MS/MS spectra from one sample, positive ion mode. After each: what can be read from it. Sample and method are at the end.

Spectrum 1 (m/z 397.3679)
data = [(57.034, 3), (57.071, 89, "C4H9+"), (68.978, 2), (69.071, 3), (71.086, 100, "C5H11+"), (83.086, 6, "C6H11+"), (85.102, 79, "C6H13+"), (85.867, 2), (95.086, 2), (97.101, 6, "C7H13+"), (99.117, 17, "C7H15+"), (110.939, 2), (111.118, 4, "C8H15+"), (113.133, 8, "C8H17+"), (117.054, 3), (127.148, 7, "C9H19+"), (131.926, 3), (131.962, 2), (141.164, 4, "C10H21+"), (155.179, 3), (169.195, 3), (369.013, 2), (397.368, 80, "C25H49O3+ precursor")]
Call: Tentatively the lipid MG 22:0 (C25H50O4, [M+H-H2O]+). Eluted at 927 s.

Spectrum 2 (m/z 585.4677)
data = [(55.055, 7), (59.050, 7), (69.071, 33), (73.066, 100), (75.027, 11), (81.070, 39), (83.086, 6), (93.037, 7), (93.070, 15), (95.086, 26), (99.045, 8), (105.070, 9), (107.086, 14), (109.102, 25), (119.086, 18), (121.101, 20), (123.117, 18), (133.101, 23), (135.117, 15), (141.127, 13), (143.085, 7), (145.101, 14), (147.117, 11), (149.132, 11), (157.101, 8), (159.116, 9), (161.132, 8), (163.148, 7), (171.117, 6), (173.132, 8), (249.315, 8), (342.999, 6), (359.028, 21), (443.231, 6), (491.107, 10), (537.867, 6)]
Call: Low-mass fragments fit 163.148 C12H19+, 147.117 C11H15+, 123.117 C9H15+, 121.101 C9H13+, 119.086 C9H11+, 109.102 C8H13+, 107.086 C8H11+, 105.070 C8H9+, 99.045 C5H7O2+, 95.086 C7H11+, 93.070 C7H9+, 83.086 C6H11+, 81.070 C6H9+, 73.066 C4H9O+. Eluted at 889 s.

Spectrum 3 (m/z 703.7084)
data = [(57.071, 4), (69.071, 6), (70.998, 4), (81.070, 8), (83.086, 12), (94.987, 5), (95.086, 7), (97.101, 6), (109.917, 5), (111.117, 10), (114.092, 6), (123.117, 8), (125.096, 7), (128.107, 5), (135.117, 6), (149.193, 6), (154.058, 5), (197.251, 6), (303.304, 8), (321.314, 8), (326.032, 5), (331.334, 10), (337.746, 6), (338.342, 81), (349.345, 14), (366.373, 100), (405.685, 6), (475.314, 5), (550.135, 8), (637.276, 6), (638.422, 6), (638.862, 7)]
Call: Low-mass fragments fit 135.117 C10H15+, 128.107 C7H14NO+, 125.096 C8H13O+, 123.117 C9H15+, 114.092 C6H12NO+, 111.117 C8H15+, 97.101 C7H13+, 95.086 C7H11+, 83.086 C6H11+, 81.070 C6H9+, 69.071 C5H9+. Eluted at 931 s.

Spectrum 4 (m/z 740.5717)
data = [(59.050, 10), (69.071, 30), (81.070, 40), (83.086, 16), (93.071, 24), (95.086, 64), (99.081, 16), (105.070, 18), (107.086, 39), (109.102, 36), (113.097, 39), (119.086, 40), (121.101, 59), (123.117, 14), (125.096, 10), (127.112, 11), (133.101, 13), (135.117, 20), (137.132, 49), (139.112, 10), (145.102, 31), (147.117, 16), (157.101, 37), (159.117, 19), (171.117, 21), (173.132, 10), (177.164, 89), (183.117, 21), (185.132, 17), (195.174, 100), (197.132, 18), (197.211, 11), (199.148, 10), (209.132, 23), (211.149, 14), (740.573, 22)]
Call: Low-mass fragments fit 159.117 C12H15+, 157.101 C12H13+, 147.117 C11H15+, 145.102 C11H13+, 139.112 C9H15O+, 127.112 C8H15O+, 125.096 C8H13O+, 123.117 C9H15+, 121.101 C9H13+, 119.086 C9H11+, 113.097 C7H13O+, 109.102 C8H13+, 107.086 C8H11+, 105.070 C8H9+, 99.081 C6H11O+, 95.086 C7H11+, 93.071 C7H9+, 83.086 C6H11+, 81.070 C6H9+, 69.071 C5H9+, 59.050 C3H7O+. Eluted at 919 s.

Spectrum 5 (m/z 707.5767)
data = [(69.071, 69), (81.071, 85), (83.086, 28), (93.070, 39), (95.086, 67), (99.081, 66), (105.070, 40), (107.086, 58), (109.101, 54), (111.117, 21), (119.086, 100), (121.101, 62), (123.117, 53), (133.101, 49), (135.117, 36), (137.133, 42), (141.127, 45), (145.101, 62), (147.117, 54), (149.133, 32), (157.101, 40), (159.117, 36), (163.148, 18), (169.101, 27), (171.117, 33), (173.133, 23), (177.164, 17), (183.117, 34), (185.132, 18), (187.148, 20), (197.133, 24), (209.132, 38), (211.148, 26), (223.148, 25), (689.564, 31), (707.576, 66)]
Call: Low-mass fragments fit 149.133 C11H17+, 145.101 C11H13+, 137.133 C10H17+, 135.117 C10H15+, 133.101 C10H13+, 123.117 C9H15+, 121.101 C9H13+, 119.086 C9H11+, 111.117 C8H15+, 109.101 C8H13+, 107.086 C8H11+, 105.070 C8H9+, 99.081 C6H11O+, 95.086 C7H11+, 93.070 C7H9+, 83.086 C6H11+, 81.071 C6H9+, 69.071 C5H9+. Eluted at 903 s.

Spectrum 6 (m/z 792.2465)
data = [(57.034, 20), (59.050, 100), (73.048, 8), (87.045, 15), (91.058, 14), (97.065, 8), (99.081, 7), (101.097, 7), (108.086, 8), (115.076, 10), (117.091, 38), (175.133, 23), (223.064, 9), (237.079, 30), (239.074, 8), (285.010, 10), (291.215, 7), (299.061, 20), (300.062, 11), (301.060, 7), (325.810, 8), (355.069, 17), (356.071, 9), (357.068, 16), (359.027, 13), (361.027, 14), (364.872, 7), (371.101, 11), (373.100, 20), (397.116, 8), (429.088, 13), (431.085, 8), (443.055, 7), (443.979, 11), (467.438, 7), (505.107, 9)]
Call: Low-mass fragments fit 117.091 C6H13O2+, 115.076 C6H11O2+, 101.097 C6H13O+, 99.081 C6H11O+, 97.065 C6H9O+, 87.045 C4H7O2+. Eluted at 894 s.

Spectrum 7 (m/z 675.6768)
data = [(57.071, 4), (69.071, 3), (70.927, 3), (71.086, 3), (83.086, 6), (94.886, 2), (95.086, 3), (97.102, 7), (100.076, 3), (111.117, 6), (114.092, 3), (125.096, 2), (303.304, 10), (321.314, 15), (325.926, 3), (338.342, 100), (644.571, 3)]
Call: The ion is C44H87N2O2+. Eluted at 928 s.

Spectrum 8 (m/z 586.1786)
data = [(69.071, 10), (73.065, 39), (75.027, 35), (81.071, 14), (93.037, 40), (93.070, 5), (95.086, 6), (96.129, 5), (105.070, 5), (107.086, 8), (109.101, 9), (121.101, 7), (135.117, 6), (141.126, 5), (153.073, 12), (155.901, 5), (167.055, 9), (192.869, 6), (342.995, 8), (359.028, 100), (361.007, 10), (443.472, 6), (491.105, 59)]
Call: Low-mass fragments fit 135.117 C10H15+, 121.101 C9H13+, 109.101 C8H13+, 107.086 C8H11+, 105.070 C8H9+, 95.086 C7H11+, 93.070 C7H9+, 81.071 C6H9+, 73.065 C4H9O+, 69.071 C5H9+. Eluted at 889 s.

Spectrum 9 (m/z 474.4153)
data = [(57.071, 34, "C4H9+"), (71.086, 47, "C5H11+"), (85.102, 41, "C6H13+"), (110.957, 6), (127.020, 6), (159.065, 40, "C7H11O4+"), (159.807, 8), (326.161, 6), (326.332, 7), (397.367, 100), (443.820, 9)]
Call: Best ion formula, uncertain: C27H56NO5+. Eluted at 927 s.

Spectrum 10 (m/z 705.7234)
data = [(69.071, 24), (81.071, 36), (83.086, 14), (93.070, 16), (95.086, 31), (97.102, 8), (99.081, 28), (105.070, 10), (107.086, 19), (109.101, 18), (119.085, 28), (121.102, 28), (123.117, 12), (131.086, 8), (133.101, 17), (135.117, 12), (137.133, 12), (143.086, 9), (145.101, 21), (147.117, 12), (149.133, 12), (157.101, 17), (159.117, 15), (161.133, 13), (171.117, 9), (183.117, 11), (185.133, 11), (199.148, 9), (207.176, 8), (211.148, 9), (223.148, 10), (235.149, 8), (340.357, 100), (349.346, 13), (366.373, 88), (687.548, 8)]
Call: Low-mass fragments fit 171.117 C13H15+, 161.133 C12H17+, 149.133 C11H17+, 143.086 C11H11+, 137.133 C10H17+, 135.117 C10H15+, 133.101 C10H13+, 131.086 C10H11+, 123.117 C9H15+, 121.102 C9H13+, 119.085 C9H11+, 109.101 C8H13+, 107.086 C8H11+, 105.070 C8H9+, 99.081 C6H11O+, 97.102 C7H13+, 95.086 C7H11+, 93.070 C7H9+, 83.086 C6H11+, 81.071 C6H9+, 69.071 C5H9+. Eluted at 930 s.

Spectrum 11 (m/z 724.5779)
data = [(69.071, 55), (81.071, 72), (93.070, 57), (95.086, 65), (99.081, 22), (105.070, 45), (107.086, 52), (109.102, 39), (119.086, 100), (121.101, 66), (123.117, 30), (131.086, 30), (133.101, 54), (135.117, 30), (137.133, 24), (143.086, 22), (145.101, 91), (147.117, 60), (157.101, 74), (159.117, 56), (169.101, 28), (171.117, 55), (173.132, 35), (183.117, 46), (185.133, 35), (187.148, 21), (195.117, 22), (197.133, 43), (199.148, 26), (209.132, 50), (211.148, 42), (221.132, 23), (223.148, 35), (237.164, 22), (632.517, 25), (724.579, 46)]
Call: Low-mass fragments fit 159.117 C12H15+, 157.101 C12H13+, 145.101 C11H13+, 137.133 C10H17+, 133.101 C10H13+, 131.086 C10H11+, 123.117 C9H15+, 121.101 C9H13+, 119.086 C9H11+, 109.102 C8H13+, 107.086 C8H11+, 105.070 C8H9+, 99.081 C6H11O+, 95.086 C7H11+, 93.070 C7H9+, 81.071 C6H9+, 69.071 C5H9+. Eluted at 900 s.

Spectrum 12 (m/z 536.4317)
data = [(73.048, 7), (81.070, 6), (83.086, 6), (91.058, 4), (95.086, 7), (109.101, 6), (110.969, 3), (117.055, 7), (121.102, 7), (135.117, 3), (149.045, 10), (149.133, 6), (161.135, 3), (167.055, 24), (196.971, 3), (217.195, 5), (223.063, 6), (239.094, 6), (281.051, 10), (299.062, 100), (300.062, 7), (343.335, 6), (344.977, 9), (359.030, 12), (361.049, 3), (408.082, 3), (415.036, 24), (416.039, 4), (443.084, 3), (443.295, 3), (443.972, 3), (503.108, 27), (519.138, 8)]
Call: The ion is C32H58NO5+. This scan alone may not settle the call. Much of the strong signal is not assigned to this ion. Eluted at 926 s.

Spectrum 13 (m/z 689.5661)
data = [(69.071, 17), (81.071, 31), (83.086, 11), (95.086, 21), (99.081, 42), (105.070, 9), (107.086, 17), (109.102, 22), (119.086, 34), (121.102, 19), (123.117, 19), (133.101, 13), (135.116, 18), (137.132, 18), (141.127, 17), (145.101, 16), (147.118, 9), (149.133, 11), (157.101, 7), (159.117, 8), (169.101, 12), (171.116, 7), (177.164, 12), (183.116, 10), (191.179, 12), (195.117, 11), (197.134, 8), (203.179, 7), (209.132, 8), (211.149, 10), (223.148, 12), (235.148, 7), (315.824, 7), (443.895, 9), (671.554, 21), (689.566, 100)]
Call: Formula candidates: C50H73O+ 0.66. If right, neutral C50H72O, [M+H]+. Under C50H73O+: peaks explained: 211.149 C16H19+, 197.134 C15H17+, 195.117 C15H15+, 177.164 C13H21+, 169.101 C13H13+, 159.117 C12H15+, 157.101 C12H13+, 149.133 C11H17+, 147.118 C11H15+, 145.101 C11H13+, 141.127 C9H17O+, 137.132 C10H17+, 135.116 C10H15+, 133.101 C10H13+, 123.117 C9H15+, 121.102 C9H13+, 119.086 C9H11+, 109.102 C8H13+, 107.086 C8H11+, 105.070 C8H9+, 99.081 C6H11O+, 95.086 C7H11+, 83.086 C6H11+, 81.071 C6H9+, 69.071 C5H9+. Eluted at 909 s.

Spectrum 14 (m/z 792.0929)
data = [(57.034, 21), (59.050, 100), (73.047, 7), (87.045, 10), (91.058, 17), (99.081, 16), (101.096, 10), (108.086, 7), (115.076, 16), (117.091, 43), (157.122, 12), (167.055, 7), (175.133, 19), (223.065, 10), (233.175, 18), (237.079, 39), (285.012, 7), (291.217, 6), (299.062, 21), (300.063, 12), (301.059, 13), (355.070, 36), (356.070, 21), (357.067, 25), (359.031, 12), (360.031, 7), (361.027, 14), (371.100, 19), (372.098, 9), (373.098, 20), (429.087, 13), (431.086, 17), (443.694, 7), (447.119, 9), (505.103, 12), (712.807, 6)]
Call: Low-mass fragments fit 117.091 C6H13O2+, 115.076 C6H11O2+, 101.096 C6H13O+, 99.081 C6H11O+, 87.045 C4H7O2+. Eluted at 896 s.

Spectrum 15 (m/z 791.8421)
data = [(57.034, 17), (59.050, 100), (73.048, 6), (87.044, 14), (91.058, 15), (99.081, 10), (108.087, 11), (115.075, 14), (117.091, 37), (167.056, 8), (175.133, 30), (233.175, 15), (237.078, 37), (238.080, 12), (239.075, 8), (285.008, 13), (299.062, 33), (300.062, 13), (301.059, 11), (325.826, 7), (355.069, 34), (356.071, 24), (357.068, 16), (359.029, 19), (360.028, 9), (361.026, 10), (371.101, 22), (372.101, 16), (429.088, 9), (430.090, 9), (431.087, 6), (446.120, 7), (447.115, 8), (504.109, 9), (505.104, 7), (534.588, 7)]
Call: Low-mass fragments fit 117.091 C6H13O2+, 99.081 C6H11O+, 87.044 C4H7O2+. Eluted at 898 s.

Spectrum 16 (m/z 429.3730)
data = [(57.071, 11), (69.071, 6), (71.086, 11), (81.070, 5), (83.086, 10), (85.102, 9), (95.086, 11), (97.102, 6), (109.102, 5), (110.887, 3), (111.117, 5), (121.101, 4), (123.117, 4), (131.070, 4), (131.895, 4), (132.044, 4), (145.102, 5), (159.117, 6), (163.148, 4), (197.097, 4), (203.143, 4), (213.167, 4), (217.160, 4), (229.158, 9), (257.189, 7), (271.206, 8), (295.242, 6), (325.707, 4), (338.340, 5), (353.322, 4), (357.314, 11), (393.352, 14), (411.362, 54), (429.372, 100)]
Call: C29H49O2+; most likely C29H48O2 as [M+H]+. No structure assigned. Eluted at 907 s.

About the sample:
Source: Natronolimnobius baerhuensis
Mass spectrometer: Q Exactive
Study design: Intact polar lipids of haloarchaea isolated from hypersaline lakes were profiled by LC-MS/MS. Each species or strain was run once, so the design compares organisms without replicates.
Strain: JCM 12253
Material: archaeal cells, intact polar lipids
Study: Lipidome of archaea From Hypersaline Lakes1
